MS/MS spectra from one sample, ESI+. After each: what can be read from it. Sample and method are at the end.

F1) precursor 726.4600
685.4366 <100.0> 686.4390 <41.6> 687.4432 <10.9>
Ranked ion formulas (unconfirmed): C35H68NO14+, score 0.13; C42H64NO9+, score 0.08. Retention time: 527 s.

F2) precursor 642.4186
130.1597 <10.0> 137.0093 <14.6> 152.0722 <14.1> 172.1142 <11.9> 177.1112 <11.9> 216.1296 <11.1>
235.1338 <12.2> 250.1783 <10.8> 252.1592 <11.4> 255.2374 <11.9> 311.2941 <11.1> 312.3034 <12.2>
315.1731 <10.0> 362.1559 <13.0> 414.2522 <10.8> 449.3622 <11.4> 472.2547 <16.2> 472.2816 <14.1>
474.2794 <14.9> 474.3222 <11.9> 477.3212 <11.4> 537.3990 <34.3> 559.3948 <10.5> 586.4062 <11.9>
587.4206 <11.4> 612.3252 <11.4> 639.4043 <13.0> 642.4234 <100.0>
Fragments with one fitting formula: 130.1597 C8H20N+. Retention time: 479 s.

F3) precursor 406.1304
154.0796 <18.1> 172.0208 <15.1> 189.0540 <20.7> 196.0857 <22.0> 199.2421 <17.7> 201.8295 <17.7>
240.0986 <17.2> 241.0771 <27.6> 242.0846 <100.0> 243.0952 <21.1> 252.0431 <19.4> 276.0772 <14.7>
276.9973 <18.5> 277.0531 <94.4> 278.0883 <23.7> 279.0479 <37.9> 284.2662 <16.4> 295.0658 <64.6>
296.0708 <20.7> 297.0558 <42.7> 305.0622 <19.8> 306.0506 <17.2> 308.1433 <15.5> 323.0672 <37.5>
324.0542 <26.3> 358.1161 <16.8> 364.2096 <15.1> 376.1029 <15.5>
Main product ions: 324.0542 C17H11ClN3O2+, 295.0658 C17H12ClN2O+, 277.0531 C17H10ClN2+. Likely O=C(NCC1CCCO1)c1cc2c([nH]c3ccccc32)c(-c2cccc(Cl)c2)n1 (C23H20ClN3O2, [M+H]+). Confidence 0.75. Retention time: 353 s.
Candidates for C23H20ClN3O2 [M+H]+, with the chance of each: O=C(NCC1CCCO1)c1cc2c([nH]c3ccccc32)c(-c2cccc(Cl)c2)n1: 0.75 | O=C(NCC1CCCO1)c1cc2c([nH]c3ccccc32)c(-c2ccccc2Cl)n1: 0.10 | none of these: 0.15

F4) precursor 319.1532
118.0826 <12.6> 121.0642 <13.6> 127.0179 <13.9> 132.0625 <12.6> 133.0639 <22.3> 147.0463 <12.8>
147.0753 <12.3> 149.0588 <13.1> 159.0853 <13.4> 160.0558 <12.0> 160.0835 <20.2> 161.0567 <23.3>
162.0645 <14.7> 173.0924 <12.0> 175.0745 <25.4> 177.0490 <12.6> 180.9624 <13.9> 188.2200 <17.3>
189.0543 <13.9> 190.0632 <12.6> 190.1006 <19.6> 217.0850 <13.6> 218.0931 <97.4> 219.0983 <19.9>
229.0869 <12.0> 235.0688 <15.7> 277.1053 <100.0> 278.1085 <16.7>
Precursor loses C3H6 to 277.1053. Main product ions: 277.1053 C15H17O5+, 189.0543 C11H9O3+, 175.0745 C11H11O2+, 133.0639 C9H9O+. Ion C18H23O5+, likely [M+H]+ of C18H22O5; structure open. Confidence 0.73. Retention time: 349 s.
Candidates for C18H22O5 [M+H]+, with the chance of each: CCc1c(C)c2ccc(OCC(=O)OC(C)C)c(C)c2oc1=O: 0.20 | CCCc1cc(=O)oc2c(C)c(OCC(=O)OC(C)C)ccc12: 0.08 | propyl 2-(8-methyl-2-oxo-4-propylchromen-7-yl)oxyacetate, CCCOC(=O)COc1ccc2c(CCC)cc(=O)oc2c1C: 0.04 | none of these: 0.68

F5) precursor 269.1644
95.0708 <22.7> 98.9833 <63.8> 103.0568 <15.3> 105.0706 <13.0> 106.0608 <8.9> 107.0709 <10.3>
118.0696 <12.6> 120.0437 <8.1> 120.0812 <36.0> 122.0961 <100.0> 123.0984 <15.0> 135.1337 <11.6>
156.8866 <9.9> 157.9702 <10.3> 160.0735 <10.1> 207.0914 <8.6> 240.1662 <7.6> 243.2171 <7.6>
Fragments: 122.0961 C8H12N+, 120.0812 C8H10N+, 105.0706 C8H9+. Ion C17H21N2O+, likely [M+H]+ of C17H20N2O; structure open. Some main peaks are unassigned, so the spectrum may be mixed. Retention time: 349 s.

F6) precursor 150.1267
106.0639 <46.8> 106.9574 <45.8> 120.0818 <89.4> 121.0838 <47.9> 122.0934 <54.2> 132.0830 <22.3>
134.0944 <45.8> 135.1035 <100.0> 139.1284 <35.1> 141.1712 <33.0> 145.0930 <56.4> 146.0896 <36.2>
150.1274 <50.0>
Fragments: 120.0818 C8H10N+, 106.0639 C7H8N+. Ion formula probably C10H16N+. Some main peaks are unassigned, so the spectrum may be mixed. Retention time: 547 s.

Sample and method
Mass spectrometer: maXis
Method: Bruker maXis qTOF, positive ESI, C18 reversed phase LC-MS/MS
Run type: standard
Material: natural product library compound MLS001142920
Title: NIH Natural Products Library
Repository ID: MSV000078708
